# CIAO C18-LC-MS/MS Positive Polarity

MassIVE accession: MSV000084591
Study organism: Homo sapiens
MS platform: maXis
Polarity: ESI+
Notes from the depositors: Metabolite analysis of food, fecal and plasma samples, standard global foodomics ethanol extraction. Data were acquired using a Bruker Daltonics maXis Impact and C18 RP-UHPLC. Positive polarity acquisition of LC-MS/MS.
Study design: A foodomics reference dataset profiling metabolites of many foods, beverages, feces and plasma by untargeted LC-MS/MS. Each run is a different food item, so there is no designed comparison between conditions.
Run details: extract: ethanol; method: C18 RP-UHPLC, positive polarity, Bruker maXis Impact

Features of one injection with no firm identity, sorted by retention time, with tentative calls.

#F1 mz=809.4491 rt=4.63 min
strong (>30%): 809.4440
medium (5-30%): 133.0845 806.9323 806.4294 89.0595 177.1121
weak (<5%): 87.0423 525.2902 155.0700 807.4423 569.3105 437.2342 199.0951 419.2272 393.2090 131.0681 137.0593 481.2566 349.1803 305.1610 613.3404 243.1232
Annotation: Low-mass fragments fit 89.0595 C4H9O2+, 87.0423 C4H7O2+.

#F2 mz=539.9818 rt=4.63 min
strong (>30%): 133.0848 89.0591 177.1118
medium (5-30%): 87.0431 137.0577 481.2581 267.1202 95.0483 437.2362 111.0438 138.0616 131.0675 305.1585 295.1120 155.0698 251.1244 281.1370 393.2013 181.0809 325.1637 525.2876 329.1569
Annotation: Low-mass fragments fit 155.0698 C8H11O3+, 89.0591 C4H9O2+, 87.0431 C4H7O2+.

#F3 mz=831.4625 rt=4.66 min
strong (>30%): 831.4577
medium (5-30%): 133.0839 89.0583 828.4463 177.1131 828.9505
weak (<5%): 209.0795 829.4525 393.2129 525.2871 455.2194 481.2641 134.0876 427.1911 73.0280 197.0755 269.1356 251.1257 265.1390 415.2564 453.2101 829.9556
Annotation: Low-mass fragments fit 89.0583 C4H9O2+, 73.0280 C3H5O2+.

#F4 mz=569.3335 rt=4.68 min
strong (>30%): 133.0843 [C6H13O3+] 89.0592 [C4H9O2+]
medium (5-30%): 177.1110 [C8H17O4+] 267.1182 137.0575 481.2625 87.0434 [C4H7O2+] 437.2313 525.2848 323.1419 209.0753 393.2062 [C18H33O9+] 295.1490 123.0408 193.0798 311.1521 111.0429 [C6H7O2+] 155.0683 [C8H11O3+] 197.0754 181.0825 265.1005 [C21H13+] 419.2285
Annotation: Best ion formula, uncertain: C30H49O10+. This scan alone may not settle the call. (p = 0.77)

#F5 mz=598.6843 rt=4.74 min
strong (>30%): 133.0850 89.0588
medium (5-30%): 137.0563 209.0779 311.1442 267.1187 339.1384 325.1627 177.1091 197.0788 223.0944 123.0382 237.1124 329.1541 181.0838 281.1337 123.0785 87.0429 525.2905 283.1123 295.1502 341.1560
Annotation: Low-mass fragments fit 89.0588 C4H9O2+, 87.0429 C4H7O2+.

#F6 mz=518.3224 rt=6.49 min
strong (>30%): 184.0726 [C5H15NO4P+]
medium (5-30%): 104.1071 [C5H14NO+] 123.0408 123.0785 137.0577 86.0958 [C5H12N+] 518.3231 [C26H49NO7P+ (precursor)] 197.0777 124.9988 [C2H6O4P+] 237.1079 137.0948 [C9H13O+] 500.3121 [C26H47NO6P+ (loss of H2O)] 181.0822 183.0631 [C9H11O4+] 195.0994 269.1335 193.0858
weak (<5%): 185.0739 165.0503 329.1524 97.0622 169.0804
Annotation: A weak lead: LPC 18:3, C26H48NO7P, [M+H]+. (p = 0.62)

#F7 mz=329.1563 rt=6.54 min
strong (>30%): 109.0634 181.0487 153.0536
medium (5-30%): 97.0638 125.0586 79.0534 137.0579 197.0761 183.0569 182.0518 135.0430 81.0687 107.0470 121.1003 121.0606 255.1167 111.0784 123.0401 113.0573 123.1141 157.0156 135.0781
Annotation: Low-mass fragments fit 121.1003 C9H13+, 79.0534 C6H7+.

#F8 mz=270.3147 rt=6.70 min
strong (>30%): 270.3147 [C18H40N+ (precursor)] 186.2203 [C12H28N+ (loss of C6H12)]
weak (<5%): 187.2226 123.0798 184.2064 102.1291 109.1011 165.0907 109.0644 105.0694 97.0642 135.0801 81.0707 139.0050 137.0959 133.1024
Annotation: Composition C18H40N+; not identified further. This scan alone may not settle the call. (p = 0.97)

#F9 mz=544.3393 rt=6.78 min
strong (>30%): 184.0721 [C5H15NO4P+]
medium (5-30%): 104.1059 [C5H14NO+] 544.3392 [C28H51NO7P+ (precursor)] 483.2480 185.0753 124.9986 [C2H6O4P+] 526.3310
weak (<5%): 86.0958 [C5H12N+]
Annotation: Probably LPC 20:4, C28H50NO7P, as [M+H]+. (p = 0.89)

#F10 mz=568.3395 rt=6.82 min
strong (>30%): 184.0721 [C5H15NO4P+]
medium (5-30%): 104.1060 [C5H14NO+] 568.3388 [C30H51NO7P+ (precursor)] 507.2488 185.0746 124.9986 [C2H6O4P+] 86.0955 [C5H12N+]
weak (<5%): 123.0403 550.3247 209.0751 197.0774
Annotation: Probably LPC 22:6, C30H50NO7P, as [M+H]+. (p = 0.83)

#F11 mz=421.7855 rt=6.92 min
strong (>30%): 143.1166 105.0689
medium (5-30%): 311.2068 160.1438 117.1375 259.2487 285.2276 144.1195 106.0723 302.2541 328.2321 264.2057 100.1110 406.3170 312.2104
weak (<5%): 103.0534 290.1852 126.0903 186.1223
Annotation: Low-mass fragments fit 160.1438 C7H18N3O+, 117.1375 C6H17N2+, 105.0689 C8H9+, 100.1110 C6H14N+.

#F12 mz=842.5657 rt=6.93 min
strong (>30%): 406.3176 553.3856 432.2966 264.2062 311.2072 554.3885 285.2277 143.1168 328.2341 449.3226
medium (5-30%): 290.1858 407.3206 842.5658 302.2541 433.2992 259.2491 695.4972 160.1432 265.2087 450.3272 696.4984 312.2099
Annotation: Low-mass fragments fit 160.1432 C7H18N3O+.

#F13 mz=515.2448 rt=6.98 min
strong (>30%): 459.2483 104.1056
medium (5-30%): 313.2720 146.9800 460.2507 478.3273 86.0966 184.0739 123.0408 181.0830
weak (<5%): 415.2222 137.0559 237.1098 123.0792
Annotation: Low-mass fragments fit 104.1056 C5H14NO+, 86.0966 C5H12N+.

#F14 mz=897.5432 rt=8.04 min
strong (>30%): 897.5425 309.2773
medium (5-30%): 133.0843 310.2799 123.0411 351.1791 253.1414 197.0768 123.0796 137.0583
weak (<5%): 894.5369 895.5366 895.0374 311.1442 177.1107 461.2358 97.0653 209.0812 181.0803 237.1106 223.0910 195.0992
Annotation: Low-mass fragments fit 97.0653 C6H9O+.

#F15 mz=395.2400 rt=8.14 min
strong (>30%): 395.2395 [C20H36NaO6+ (precursor)]
medium (5-30%): 123.0798 209.0775 393.2219 109.1002 [C8H13+] 109.0633 [C7H9O+] 193.0833 123.0418 223.0920 133.1001 [C10H13+] 107.0851 [C8H11+] 335.1850 137.0929 [C7H14NaO+] 135.1140 137.0571
weak (<5%): 184.0708 145.1004 [C11H13+] 239.0851 235.1311 203.1037 171.1174 265.1061
Annotation: Best ion formula, uncertain: C20H36NaO6+. This scan alone may not settle the call. (p = 0.72)
